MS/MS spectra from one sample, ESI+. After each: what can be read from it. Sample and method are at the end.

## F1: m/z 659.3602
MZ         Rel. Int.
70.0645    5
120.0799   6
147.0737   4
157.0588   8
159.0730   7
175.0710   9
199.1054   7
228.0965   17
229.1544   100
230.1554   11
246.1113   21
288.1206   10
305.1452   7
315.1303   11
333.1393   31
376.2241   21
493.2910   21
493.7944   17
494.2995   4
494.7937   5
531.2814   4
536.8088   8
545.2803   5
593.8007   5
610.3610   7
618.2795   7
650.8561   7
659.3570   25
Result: Small ions: 157.0588 C6H9N2O3+, 120.0799 C8H10N+. RT = 3.6 min

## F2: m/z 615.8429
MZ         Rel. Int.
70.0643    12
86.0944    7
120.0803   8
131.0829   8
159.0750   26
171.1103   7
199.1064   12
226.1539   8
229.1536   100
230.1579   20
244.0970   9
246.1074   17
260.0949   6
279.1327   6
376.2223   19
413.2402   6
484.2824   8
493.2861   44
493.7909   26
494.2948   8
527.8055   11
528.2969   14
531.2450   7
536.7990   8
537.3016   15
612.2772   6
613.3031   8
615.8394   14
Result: Small ions: 120.0803 C8H10N+, 70.0643 C4H8N+. RT = 3.6 min

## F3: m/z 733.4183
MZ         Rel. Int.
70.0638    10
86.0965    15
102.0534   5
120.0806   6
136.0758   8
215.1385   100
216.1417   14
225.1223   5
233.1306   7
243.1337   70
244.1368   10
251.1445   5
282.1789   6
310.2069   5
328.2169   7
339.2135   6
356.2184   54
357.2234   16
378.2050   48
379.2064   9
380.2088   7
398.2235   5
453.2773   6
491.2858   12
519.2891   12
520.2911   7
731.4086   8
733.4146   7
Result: Ion formula probably C36H57N6O10+. RT = 3.7 min.
Fragment ions: 70.0638: C4H8N+; 86.0965: C5H12N+; 102.0534: C4H8NO2+; 120.0806: C8H10N+; 215.1385: C10H19N2O3+; 225.1223: C11H17N2O3+; 233.1306: C18H17+; 243.1337: C12H15N6+; 251.1445: C7H19N6O4+; 282.1789: C14H24N3O3+; 310.2069: C11H28N5O5+; 328.2169: C11H30N5O6+; 356.2184: C22H30NO3+; 378.2050: C24H28NO3+; 491.2858: C30H39N2O4+; 520.2911: C22H42N5O9+

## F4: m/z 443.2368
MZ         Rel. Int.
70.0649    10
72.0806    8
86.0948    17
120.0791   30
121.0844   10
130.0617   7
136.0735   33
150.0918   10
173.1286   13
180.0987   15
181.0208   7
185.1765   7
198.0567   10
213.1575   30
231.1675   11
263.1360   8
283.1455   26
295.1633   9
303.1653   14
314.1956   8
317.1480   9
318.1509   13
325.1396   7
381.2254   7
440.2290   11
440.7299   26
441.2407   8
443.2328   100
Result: Small ions: 120.0791 C8H10N+, 86.0948 C5H12N+, 72.0806 C4H10N+, 70.0649 C4H8N+. Possible markers: 120.0791 (phenylalanine immonium), 86.0948 (leucine or isoleucine immonium), 70.0649 (proline immonium). RT = 3.6 min

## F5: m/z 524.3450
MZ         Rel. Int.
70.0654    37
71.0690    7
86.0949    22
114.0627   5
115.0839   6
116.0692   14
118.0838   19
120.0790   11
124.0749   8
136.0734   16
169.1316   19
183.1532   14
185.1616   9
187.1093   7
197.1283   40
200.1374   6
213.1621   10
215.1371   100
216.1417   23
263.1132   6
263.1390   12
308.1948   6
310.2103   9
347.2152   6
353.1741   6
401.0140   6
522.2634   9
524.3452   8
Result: Small ions: 116.0692 C5H10NO2+, 86.0949 C5H12N+, 70.0654 C4H8N+. Possible markers: 86.0949 (leucine or isoleucine immonium), 70.0654 (proline immonium). RT = 3.5 min

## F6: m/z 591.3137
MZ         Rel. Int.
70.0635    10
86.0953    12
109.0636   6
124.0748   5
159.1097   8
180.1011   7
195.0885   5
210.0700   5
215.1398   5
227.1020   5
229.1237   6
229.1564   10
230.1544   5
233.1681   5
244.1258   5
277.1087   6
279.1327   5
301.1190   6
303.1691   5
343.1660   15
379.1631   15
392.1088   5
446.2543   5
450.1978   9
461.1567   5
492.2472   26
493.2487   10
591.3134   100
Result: Small ions: 86.0953 C5H12N+, 70.0635 C4H8N+. Possible markers: 86.0953 (leucine or isoleucine immonium), 70.0635 (proline immonium). RT = 3.6 min

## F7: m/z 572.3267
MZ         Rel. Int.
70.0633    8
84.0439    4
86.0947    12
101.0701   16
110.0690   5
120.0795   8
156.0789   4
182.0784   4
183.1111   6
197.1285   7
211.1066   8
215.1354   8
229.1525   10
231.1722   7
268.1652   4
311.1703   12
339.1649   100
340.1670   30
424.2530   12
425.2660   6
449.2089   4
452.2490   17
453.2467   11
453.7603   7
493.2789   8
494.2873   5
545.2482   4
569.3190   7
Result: Small ions: 120.0795 C8H10N+, 101.0701 C4H9N2O+, 86.0947 C5H12N+. RT = 3.6 min

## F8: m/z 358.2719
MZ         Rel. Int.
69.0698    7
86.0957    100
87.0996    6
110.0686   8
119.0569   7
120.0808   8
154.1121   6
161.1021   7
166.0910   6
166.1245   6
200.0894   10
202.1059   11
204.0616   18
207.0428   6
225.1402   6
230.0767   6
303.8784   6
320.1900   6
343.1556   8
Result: Likely formula C18H35N3O4 ([M+H]+, ion C18H36N3O4+). A better scan would help confirm this. RT = 3.5 min.
Fragment ions: 69.0698: C5H9+; 86.0957: C5H12N+; 120.0808: C8H10N+; 200.0894: C9H14NO4+; 202.1059: C9H16NO4+
Ranked candidates for C18H35N3O4 [M+H]+: Leu-leu-leu, CC(C)CC(N)C(=O)NC(CC(C)C)C(=O)NC(CC(C)C)C(=O)O, p=19%; Ile-Ile-Ile, CCC(C)C(N)C(=O)NC(C(=O)NC(C(=O)O)C(C)CC)C(C)CC, p=15%; Leu-Ile-Ile, CCC(C)C(NC(=O)C(NC(=O)C(N)CC(C)C)C(C)CC)C(=O)O, p=4%; Leu-Leu-Ile, CCC(C)C(NC(=O)C(CC(C)C)NC(=O)C(N)CC(C)C)C(=O)O, p=3%; Ile-Ile-Leu, CCC(C)C(N)C(=O)NC(C(=O)NC(CC(C)C)C(=O)O)C(C)CC, p=3%; none of these, p=56%

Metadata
Species: Homo sapiens
Mass spectrometer: maXis
Preparation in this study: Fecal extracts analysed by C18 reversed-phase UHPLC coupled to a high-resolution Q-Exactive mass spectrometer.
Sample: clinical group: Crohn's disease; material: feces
Project: IBD Severity Part 2 Human Samples
Keywords: Human, IBD, Fecal, Serum
